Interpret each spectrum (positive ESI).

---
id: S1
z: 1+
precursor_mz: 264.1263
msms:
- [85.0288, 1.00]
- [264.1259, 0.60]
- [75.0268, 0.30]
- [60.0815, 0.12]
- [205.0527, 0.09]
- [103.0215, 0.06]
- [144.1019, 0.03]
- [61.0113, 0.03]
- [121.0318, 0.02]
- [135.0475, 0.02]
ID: Composition C11H22NO4S+; not identified further. Likely class: Fatty Acyls. Eluted at 0.9 min.
Structure candidates for C11H21NO4S [M+H]+, most likely first: 30% CSCCC(=O)OC(CC(=O)[O-])C[N+](C)(C)C | 70% not listed

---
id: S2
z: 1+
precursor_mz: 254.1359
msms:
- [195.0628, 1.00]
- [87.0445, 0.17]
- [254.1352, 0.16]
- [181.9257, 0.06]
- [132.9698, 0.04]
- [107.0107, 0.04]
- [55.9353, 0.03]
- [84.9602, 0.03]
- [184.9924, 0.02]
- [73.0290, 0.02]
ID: Best ion formula, uncertain: C11H21NNaO4+. Eluted at 0.9 min.

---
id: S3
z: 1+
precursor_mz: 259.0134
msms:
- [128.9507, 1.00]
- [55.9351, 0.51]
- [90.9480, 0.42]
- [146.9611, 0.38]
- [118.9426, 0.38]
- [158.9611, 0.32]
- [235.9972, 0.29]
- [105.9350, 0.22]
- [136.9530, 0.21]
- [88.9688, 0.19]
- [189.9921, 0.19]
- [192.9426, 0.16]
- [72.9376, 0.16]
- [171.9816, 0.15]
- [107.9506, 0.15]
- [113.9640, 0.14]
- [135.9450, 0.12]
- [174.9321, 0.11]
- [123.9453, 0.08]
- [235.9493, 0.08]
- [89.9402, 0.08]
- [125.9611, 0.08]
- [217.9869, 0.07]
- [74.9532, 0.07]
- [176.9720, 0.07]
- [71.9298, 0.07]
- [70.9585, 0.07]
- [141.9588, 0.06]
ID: Reads as inorganic or metal-containing ion. Eluted at 1.0 min.

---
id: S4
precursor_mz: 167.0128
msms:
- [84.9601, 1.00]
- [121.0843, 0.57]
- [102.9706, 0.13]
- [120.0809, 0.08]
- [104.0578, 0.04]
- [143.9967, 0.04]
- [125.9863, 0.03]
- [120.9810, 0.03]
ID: Reads as inorganic or metal-containing ion. This scan alone may not settle the call. Eluted at 1.0 min.

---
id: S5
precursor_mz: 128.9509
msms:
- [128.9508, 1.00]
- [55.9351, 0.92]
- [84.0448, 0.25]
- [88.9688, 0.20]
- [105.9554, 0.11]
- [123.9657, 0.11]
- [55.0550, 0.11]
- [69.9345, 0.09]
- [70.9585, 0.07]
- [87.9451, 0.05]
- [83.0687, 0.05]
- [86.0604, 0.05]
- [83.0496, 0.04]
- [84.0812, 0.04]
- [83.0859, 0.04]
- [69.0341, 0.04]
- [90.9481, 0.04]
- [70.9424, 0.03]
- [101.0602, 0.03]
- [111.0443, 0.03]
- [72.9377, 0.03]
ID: Best ion formula, uncertain: C2H3Cl2O2+. Much of the strong signal is not assigned to this ion. Eluted at 1.1 min.

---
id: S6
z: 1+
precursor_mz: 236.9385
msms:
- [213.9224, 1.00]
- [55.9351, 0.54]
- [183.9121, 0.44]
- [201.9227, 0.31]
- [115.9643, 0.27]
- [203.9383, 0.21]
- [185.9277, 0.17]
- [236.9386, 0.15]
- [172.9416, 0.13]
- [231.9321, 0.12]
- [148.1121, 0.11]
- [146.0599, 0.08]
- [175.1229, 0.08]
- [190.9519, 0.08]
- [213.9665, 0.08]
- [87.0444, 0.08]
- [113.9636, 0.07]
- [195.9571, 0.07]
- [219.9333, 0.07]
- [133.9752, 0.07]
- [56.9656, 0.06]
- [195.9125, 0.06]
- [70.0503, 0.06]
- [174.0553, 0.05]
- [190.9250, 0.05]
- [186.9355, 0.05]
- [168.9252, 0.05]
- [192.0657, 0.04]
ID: Reads as inorganic or metal-containing ion. Eluted at 1.1 min.

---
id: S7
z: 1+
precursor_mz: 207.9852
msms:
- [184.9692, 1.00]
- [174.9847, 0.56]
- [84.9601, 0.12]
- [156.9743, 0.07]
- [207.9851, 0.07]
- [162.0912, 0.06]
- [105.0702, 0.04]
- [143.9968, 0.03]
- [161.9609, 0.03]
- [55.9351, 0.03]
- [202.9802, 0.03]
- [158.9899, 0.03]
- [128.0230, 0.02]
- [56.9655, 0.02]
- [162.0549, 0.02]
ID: Reads as inorganic or metal-containing ion. Eluted at 1.1 min.

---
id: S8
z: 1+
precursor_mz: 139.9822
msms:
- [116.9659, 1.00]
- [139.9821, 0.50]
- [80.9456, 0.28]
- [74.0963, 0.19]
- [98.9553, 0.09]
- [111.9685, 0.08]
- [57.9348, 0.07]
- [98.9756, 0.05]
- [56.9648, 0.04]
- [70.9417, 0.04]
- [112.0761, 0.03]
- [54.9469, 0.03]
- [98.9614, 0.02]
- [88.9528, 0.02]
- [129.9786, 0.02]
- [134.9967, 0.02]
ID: Reads as inorganic or metal-containing ion. Eluted at 1.0 min.

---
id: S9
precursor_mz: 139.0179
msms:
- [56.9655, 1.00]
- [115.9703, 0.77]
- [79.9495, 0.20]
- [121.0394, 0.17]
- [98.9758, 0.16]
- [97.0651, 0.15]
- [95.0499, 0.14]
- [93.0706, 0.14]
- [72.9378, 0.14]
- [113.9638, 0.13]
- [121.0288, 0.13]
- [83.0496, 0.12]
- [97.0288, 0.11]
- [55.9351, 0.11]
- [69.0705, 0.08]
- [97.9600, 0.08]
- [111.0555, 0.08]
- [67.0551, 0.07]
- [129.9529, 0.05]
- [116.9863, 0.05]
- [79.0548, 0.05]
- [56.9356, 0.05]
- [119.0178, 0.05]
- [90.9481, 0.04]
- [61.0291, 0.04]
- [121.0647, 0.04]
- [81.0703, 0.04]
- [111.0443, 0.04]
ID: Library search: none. No formula scored well. Eluted at 1.1 min.

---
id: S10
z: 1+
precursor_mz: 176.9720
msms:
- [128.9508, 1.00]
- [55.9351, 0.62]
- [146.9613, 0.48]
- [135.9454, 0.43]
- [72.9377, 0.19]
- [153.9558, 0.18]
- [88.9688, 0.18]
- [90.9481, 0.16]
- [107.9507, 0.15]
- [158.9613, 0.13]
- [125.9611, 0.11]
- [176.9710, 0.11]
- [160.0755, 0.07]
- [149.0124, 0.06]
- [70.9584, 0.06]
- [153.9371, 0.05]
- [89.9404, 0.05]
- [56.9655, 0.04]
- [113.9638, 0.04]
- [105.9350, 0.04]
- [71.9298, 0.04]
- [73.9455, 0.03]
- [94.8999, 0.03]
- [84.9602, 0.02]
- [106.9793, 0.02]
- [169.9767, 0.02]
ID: Reads as inorganic or metal-containing ion. Eluted at 0.9 min.

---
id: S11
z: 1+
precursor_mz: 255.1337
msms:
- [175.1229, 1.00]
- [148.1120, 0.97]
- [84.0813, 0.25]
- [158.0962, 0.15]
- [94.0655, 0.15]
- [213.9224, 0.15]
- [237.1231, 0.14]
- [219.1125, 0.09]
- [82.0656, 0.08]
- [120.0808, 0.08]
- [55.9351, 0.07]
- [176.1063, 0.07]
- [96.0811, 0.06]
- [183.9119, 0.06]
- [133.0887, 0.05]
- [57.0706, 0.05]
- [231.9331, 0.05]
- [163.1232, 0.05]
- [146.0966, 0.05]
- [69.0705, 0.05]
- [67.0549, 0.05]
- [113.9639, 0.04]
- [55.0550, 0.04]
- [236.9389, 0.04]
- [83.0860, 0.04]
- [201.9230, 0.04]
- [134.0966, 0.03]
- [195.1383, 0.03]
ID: Tentatively pyrraline, NC(CCCCn1c(C=O)ccc1CO)C(=O)O (C12H18N2O4, [M+H]+). Likely class: Carboxylic acids and derivatives. Eluted at 1.0 min.
Structure candidates for C12H18N2O4 [M+H]+, most likely first: 69% pyrraline, NC(CCCCn1c(C=O)ccc1CO)C(=O)O | 4% NC(CCCCc1cc(CO)[nH]c1C=O)C(=O)O | 27% not listed

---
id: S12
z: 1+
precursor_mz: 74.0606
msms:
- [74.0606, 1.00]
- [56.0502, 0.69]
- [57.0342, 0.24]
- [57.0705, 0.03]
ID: Best ion formula, uncertain: C3H8NO+. Eluted at 1.1 min.
Structure candidates for C3H7NO [M+H]+, most likely first: 15% 2-aminoprop-2-en-1-ol, C=C(N)CO | 11% N-Methylacetamide, CNC(C)=O | 9% Propanamide, CCC(N)=O | 8% 3-aminoprop-2-en-1-ol, NC=CCO | 7% Aminoacetone, CC(=O)CN | 50% not listed

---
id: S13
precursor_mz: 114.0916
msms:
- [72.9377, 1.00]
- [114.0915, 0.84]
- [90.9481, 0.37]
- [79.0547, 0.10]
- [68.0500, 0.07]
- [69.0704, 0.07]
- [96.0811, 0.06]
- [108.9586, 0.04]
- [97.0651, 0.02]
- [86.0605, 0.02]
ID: Composition C6H12NO+; not identified further. Much of the strong signal is not assigned to this ion. Eluted at 1.0 min.

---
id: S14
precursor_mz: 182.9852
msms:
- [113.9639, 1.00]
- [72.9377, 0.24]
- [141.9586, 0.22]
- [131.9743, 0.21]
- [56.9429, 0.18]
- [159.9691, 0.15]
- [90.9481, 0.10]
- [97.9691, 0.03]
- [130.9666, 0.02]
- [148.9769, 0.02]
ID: Reads as inorganic or metal-containing ion. Eluted at 1.1 min.

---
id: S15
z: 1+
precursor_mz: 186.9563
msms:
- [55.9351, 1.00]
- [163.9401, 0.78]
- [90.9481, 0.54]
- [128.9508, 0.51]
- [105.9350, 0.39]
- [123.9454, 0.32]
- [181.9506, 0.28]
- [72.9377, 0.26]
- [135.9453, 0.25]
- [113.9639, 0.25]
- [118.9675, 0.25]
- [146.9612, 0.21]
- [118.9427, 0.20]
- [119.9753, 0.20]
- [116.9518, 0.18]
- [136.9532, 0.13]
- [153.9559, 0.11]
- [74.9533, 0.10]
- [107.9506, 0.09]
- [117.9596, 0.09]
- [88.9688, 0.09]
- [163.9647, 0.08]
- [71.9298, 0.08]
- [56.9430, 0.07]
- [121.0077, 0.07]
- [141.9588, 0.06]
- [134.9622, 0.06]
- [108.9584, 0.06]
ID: Reads as inorganic or metal-containing ion. Eluted at 1.0 min.

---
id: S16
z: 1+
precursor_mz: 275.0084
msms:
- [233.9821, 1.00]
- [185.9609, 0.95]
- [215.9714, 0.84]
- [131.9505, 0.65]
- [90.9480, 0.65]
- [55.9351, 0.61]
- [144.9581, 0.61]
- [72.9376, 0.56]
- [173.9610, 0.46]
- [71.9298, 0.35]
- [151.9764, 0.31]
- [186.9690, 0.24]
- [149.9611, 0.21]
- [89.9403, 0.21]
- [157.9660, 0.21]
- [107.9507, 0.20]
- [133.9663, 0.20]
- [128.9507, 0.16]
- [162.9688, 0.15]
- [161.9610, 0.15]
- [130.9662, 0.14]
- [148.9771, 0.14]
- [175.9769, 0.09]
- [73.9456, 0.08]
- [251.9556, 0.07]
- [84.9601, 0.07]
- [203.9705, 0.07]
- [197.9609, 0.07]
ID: Reads as inorganic or metal-containing ion. Eluted at 1.0 min.

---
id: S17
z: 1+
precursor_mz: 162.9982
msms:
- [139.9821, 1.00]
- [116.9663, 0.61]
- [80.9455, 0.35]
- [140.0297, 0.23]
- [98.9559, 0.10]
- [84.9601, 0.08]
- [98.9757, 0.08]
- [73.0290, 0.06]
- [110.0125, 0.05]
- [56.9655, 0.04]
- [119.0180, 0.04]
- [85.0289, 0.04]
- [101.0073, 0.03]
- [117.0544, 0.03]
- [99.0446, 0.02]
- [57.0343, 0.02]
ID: Reads as inorganic or metal-containing ion. This scan alone may not settle the call. Eluted at 1.1 min.

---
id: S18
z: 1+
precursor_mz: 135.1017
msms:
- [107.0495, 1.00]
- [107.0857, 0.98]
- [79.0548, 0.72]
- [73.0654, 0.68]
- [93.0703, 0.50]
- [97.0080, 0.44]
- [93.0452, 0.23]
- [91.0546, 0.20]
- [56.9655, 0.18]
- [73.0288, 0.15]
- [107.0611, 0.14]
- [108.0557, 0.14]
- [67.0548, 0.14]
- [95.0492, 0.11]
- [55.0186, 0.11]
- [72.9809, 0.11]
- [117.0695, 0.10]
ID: Composition C6H15O3+; not identified further. Eluted at 1.1 min.

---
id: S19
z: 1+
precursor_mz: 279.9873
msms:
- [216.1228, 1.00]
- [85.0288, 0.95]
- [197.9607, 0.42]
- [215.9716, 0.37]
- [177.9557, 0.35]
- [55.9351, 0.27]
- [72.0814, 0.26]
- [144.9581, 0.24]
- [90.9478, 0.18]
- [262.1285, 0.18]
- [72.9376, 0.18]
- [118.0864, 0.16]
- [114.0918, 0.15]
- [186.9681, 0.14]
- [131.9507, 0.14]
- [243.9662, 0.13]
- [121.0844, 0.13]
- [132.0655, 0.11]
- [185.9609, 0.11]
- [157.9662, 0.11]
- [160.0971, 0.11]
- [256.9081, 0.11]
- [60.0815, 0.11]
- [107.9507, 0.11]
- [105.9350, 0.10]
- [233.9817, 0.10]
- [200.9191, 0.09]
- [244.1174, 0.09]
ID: Reads as inorganic or metal-containing ion. Eluted at 0.9 min.

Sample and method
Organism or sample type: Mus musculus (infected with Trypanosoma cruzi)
Mass spectrometer: Q Exactive
Extract: methanol (100%)
Latitude and longitude as deposited: 35.19 N, 97.44 W
Method: polar C18, positive mode, Q Exactive
Health: acute Chagas disease
Treatment: carnitine
Material: blood plasma
Study: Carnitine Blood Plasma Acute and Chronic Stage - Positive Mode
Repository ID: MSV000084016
